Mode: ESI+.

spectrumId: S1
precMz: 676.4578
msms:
  673.3762: 8.9
  614.3934: 9.1
  538.4021: 7.3  # C31H57NO4P+ loss of C4H10O5
  316.9614: 9.2
  292.3087: 9.8
  264.2716: 7.9
  222.0869: 10.5  # C8H17NO4P+
  185.0737: 7.8
  184.0744: 100.0
  144.0442: 7.3  # C9H6NO+
  140.0687: 10.5  # C7H10NO2+
  137.0560: 7.6
  116.0717: 9.1
  95.0838: 8.8  # C7H11+
Best ion formula, uncertain: C35H67NO9P+. A better scan would help confirm this. Confidence 0.72. Retention 8.0 min.

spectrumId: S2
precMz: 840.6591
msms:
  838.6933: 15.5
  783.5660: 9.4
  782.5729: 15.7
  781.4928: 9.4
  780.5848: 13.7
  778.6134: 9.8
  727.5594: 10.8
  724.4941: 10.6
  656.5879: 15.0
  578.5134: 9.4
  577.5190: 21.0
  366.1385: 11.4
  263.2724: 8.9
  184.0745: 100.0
Tentatively the lipid PC O-40:5 (C48H88NO7P, [M+NH4]+). The selected precursor is its M+1 isotope peak. Confidence 0.53. Retention 8.1 min.

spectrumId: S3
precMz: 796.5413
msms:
  796.5374: 15.2  # C44H79NO9P+ precursor
  794.6123: 13.3
  654.5560: 12.6
  653.6681: 11.4
  592.2543: 11.6
  556.3216: 12.4
  366.1411: 11.4
  184.0746: 100.0
  162.9495: 11.4
  158.1039: 12.8
  146.9818: 14.2
  124.9940: 11.1
  117.9532: 12.1
  90.0546: 11.2  # C3H8NO2+
Tentatively the lipid PC 36:5;O (C44H78NO9P, [M+H]+). A better scan would help confirm this. Confidence 0.63. Retention 8.2 min.

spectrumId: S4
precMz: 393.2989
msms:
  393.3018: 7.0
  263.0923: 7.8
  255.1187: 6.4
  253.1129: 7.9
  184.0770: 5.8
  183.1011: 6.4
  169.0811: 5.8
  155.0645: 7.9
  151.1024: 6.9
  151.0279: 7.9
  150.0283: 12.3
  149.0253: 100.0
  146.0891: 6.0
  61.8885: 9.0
Best ion formula, uncertain: C22H42NaO4+. A better scan would help confirm this. Much of the strong signal is not assigned to this ion. Retention 9.8 min.

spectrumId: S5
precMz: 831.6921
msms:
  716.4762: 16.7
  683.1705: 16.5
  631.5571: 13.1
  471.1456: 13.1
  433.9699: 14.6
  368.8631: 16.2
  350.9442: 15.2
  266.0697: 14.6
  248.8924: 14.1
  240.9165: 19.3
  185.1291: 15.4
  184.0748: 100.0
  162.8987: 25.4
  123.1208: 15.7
Best ion formula, uncertain: C47H96N2O7P+. A better scan would help confirm this. Much of the strong signal is not assigned to this ion. Retention 13.5 min.

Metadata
Organism listed for the study: Homo sapiens
MS platform: maXis
Preparation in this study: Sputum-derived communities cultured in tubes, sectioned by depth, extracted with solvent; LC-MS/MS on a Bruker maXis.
Material: sputum culture section
Study: 3D WinCF Tubes
